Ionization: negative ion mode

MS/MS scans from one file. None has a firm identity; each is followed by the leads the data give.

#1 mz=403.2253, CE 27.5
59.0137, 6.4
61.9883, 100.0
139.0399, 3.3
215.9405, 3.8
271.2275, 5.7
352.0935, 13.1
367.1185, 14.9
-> Formula candidates: C22H31N2O5- (64% of fragment height). Small ions: 59.0137 C2H3O2-.

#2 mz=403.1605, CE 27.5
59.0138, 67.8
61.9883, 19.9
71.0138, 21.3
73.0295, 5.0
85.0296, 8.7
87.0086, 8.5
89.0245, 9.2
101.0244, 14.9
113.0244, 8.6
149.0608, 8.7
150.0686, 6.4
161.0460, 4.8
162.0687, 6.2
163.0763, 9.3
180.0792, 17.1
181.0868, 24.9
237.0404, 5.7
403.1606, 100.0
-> Tentative composition C18H27O10-.
Assigned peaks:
403.1606 precursor
181.0868 C10H13O3-
180.0792 C10H12O3-•
163.0763 C10H11O2-
161.0460 C6H9O5-
149.0608 C9H9O2-
113.0244 C5H5O3-
101.0244 C4H5O3-
89.0245 C3H5O3-
87.0086 C3H3O3-
85.0296 C4H5O2-
73.0295 C3H5O2-
71.0138 C3H3O2-
59.0138 C2H3O2-

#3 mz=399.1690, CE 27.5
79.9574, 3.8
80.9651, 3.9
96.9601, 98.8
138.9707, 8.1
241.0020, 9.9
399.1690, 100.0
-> C16H31O9S-; most likely C16H32O9S as [M-H]-. No structure assigned.
Assigned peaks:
399.1690 precursor
241.0020 C6H9O8S- (C10H22O lost)
138.9707 C2H3O5S-
96.9601 HO4S-
Chance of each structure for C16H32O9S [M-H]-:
CCCCCCCCCCOC1OC(COS(=O)(=O)O)C(O)C(O)C1O (in silico) 0.13
CCCCCCCCCCOC1OC(CO)C(OS(=O)(=O)O)C(O)C1O (in silico) 0.07
none of these 0.80

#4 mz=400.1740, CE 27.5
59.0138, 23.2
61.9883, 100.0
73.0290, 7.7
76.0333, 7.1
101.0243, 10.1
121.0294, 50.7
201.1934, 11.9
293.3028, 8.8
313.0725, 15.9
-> Formula candidates: C15H31NO9P- (61% of fragment height). Under C15H31NO9P-: fragment formulas: 121.0294 C7H5O2-, 101.0243 C4H5O3-, 73.0290 C3H5O2-, 59.0138 C2H3O2-.

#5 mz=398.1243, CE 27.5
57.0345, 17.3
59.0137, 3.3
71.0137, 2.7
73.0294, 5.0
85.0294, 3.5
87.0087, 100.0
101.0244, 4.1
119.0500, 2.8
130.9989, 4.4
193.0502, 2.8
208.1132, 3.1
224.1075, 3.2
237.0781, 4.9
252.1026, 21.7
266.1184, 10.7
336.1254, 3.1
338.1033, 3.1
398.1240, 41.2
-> C21H20NO7-; most likely C21H21NO7 as [M-H]-. No structure assigned.
Assigned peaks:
398.1240 precursor
266.1184 C17H16NO2- (C4H4O5 lost)
252.1026 C16H14NO2- (C5H6O5 lost)
237.0781 C12H13O5- (C9H7NO2 lost)
130.9989 C4H3O5-
101.0244 C4H5O3-
87.0087 C3H3O3-
73.0294 C3H5O2-
57.0345 C3H5O-

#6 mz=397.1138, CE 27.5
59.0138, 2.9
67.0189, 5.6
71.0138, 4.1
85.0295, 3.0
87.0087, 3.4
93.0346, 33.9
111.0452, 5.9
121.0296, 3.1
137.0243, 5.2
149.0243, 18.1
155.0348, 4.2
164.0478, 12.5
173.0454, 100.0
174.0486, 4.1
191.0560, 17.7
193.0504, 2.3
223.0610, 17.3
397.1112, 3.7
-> [M-H]- of C18H22O10; a weak lead is 4-Sinapoylquinic acid, COc1cc(C=CC(=O)OC2C(O)CC(O)(C(=O)O)CC2O)cc(OC)c1O or something close to it.
Assigned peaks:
397.1112 precursor
223.0610 C11H11O5- (C7H10O5 lost)
191.0560 C7H11O6-
173.0454 C7H9O5-
164.0478 C9H8O3-•
155.0348 C7H7O4-
149.0243 C8H5O3-
137.0243 C7H5O3-
111.0452 C6H7O2-
93.0346 C6H5O-
71.0138 C3H3O2-
67.0189 C4H3O-
Chance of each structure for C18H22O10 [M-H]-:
4-Sinapoylquinic acid, COc1cc(C=CC(=O)OC2C(O)CC(O)(C(=O)O)CC2O)cc(OC)c1O 0.30
3-O-sinapoylquinic acid, COc1cc(C=CC(=O)OC2CC(O)(C(=O)O)CC(O)C2O)cc(OC)c1O 0.08
none of these 0.62

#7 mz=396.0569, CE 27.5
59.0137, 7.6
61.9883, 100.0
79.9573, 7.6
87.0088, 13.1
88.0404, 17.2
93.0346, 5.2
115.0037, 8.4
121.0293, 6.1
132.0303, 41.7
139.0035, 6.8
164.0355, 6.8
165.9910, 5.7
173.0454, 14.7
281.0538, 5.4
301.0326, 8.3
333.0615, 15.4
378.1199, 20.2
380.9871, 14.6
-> Formula candidates: C16H14NO11- (80% of fragment height). Under C16H14NO11-: peaks explained: 173.0454 C7H9O5-, 164.0355 C8H6NO3-, 132.0303 C4H6NO4-, 121.0293 C7H5O2-, 115.0037 C4H3O4-, 93.0346 C6H5O-, 88.0404 C3H6NO2-, 87.0088 C3H3O3-, 59.0137 C2H3O2-.

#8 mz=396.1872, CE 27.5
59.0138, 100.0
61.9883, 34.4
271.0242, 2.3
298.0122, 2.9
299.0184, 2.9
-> Formula candidates: C16H30NO10- (60% of fragment height). Small ions: 59.0138 C2H3O2-.

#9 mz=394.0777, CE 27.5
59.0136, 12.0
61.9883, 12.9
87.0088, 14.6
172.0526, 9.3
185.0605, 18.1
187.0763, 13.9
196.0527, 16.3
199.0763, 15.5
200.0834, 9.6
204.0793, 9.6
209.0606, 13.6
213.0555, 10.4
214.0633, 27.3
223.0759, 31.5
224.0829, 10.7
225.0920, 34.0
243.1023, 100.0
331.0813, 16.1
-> Small ions: 87.0088 C3H3O3-, 59.0136 C2H3O2-.

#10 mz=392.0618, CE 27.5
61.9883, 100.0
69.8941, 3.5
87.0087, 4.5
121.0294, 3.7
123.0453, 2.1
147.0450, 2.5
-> Formula candidates: C17H14NO10- (66% of fragment height); C17H19BrN3O3- (74% of fragment height).

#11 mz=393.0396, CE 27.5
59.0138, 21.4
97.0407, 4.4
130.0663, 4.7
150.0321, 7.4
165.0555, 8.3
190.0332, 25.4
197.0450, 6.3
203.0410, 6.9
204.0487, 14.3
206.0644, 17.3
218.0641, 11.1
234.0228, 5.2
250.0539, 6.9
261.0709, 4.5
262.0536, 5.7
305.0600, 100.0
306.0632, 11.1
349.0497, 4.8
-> Formula candidates: C16H13N2O8S- (89% of fragment height). If right, neutral C16H14N2O8S, [M-H]-. Under C16H13N2O8S-: fragments: 349.0497 C15H13N2O6S-, 305.0600 C14H13N2O4S-, 261.0709 C13H13N2O2S-, 234.0228 C11H8NO3S-, 204.0487 C11H10NOS-, 197.0450 C9H9O5-, 190.0332 C10H8NOS-, 165.0555 C9H9O3-, 130.0663 C9H8N-, 97.0407 C4H5N2O-, 59.0138 C2H3O2-.

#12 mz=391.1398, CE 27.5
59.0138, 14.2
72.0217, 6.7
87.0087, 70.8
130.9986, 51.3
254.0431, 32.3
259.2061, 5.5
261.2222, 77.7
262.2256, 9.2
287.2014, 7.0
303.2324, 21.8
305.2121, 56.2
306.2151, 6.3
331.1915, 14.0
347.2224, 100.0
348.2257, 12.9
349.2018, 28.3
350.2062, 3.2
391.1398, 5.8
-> Small ions: 87.0087 C3H3O3-, 59.0138 C2H3O2-.

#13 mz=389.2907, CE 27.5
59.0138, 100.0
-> Tentative composition C21H41O6-.
Assigned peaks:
59.0138 C2H3O2-

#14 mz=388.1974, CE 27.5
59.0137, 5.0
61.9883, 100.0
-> Tentative composition C18H30NO8-.
Assigned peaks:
59.0137 C2H3O2-

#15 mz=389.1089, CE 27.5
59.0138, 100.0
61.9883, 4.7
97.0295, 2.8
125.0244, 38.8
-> Tentative composition C16H21O11-.
Assigned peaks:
125.0244 C6H5O3-
59.0138 C2H3O2-

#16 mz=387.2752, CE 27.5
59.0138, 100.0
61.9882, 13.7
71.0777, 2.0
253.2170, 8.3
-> Tentative composition C21H39O6-.
Assigned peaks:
253.2170 C16H29O2- (C5H10O4 lost)
59.0138 C2H3O2-

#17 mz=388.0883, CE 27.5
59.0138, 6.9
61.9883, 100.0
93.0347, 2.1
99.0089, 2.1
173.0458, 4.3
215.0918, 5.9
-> Tentative composition C15H18NO11-.
Assigned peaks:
173.0458 C7H9O5-
59.0138 C2H3O2-

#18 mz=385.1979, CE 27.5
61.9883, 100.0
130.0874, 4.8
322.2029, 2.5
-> Tentative composition C18H29N2O7-.
Assigned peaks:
130.0874 C6H12NO2-

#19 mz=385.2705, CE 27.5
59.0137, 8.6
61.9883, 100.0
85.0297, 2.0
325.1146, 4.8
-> Tentative composition C20H37N2O5-.
Assigned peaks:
59.0137 C2H3O2-

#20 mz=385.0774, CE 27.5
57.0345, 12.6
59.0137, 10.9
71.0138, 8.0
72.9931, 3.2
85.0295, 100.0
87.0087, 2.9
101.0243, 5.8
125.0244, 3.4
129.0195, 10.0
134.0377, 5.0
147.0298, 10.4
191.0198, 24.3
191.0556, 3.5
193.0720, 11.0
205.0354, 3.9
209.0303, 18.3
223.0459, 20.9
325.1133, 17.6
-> [M-H]- of C16H18O11, probably O-Feruloylgalactaric acid, COc1cc(C=CC(=O)OC(C(=O)O)C(O)C(O)C(O)C(=O)O)ccc1O.
Assigned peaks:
223.0459 C7H11O8- (C9H6O3 lost)
209.0303 C6H9O8- (*OC(C(=O)O)C(O)C(O)C(O)C(=O)O)
191.0198 C6H7O7- (*C(C(=O)O)C(O)C(O)C(O)C(=O)O)
147.0298 C5H7O5-
129.0195 C5H5O4-
101.0243 C4H5O3-
85.0295 C4H5O2-
71.0138 C3H3O2-
59.0137 C2H3O2- acetate or sugar cross-ring ion
57.0345 C3H5O-
Chance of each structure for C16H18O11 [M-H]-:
O-Feruloylgalactaric acid, COc1cc(C=CC(=O)OC(C(=O)O)C(O)C(O)C(O)C(=O)O)ccc1O 0.80
none of these 0.20

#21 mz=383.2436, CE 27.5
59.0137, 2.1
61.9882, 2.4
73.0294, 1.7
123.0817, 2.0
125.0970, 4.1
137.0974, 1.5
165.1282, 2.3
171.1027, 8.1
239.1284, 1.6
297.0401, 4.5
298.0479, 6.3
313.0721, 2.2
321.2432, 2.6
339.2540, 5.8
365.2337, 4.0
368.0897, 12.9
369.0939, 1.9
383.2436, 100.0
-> The ion is C21H35O6-.
Assigned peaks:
383.2436 precursor
365.2337 C21H33O5- (H2O lost)
339.2540 C20H35O4- (CO2 lost)
321.2432 C20H33O3- (CH2O3 lost)
239.1284 C13H19O4- (C8H16O2 lost)
171.1027 C9H15O3-
165.1282 C11H17O-
137.0974 C9H13O-
125.0970 C8H13O-
123.0817 C8H11O-
73.0294 C3H5O2-
59.0137 C2H3O2-

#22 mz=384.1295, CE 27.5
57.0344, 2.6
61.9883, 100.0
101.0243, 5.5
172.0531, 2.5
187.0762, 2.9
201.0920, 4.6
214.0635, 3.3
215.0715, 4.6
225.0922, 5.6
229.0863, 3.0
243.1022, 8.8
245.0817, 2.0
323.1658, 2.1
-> Formula candidates: C17H22NO9- (89% of fragment height). Under C17H22NO9-: fragment formulas: 243.1022 C15H15O3-, 225.0922 C15H13O2-, 215.0715 C13H11O3-, 201.0920 C13H13O2-, 101.0243 C4H5O3-.

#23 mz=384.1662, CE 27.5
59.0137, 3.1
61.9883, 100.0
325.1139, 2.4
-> Formula candidates: C18H26NO8- (86% of fragment height).

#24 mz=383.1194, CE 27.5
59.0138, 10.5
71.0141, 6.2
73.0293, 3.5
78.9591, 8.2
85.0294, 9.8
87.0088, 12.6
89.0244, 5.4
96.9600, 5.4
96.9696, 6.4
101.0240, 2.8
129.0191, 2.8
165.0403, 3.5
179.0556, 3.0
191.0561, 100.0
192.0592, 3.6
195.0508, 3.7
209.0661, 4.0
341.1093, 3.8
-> Tentative composition C14H23O12-.
Assigned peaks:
209.0661 C7H13O7- (C7H10O5 lost)
191.0561 C7H11O6- (C7H12O6 lost)
89.0244 C3H5O3-
87.0088 C3H3O3-
85.0294 C4H5O2-
71.0141 C3H3O2-
59.0138 C2H3O2-

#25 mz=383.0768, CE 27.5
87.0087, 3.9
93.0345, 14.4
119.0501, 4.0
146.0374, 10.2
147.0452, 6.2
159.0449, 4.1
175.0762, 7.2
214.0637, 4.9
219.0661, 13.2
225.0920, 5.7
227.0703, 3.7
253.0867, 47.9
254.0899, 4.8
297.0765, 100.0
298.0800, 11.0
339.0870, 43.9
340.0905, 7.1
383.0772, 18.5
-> C20H15O8-; most likely C20H16O8 as [M-H]-. No structure assigned.
Assigned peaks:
383.0772 precursor
339.0870 C19H15O6- (CO2 lost)
297.0765 C17H13O5- (C3H2O3 lost)
253.0867 C16H13O3- (C4H2O5 lost)
219.0661 C12H11O4- (C8H4O4 lost)
159.0449 C10H7O2-
147.0452 C9H7O2-
146.0374 C9H6O2-•
119.0501 C8H7O-
93.0345 C6H5O-
Chance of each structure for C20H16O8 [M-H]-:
tetracenomycin F2, CC(=O)c1c(C=C(O)CC(=O)O)cc2c(c1O)C(=O)c1c(O)cc(O)cc1C2 0.20
none of these 0.80
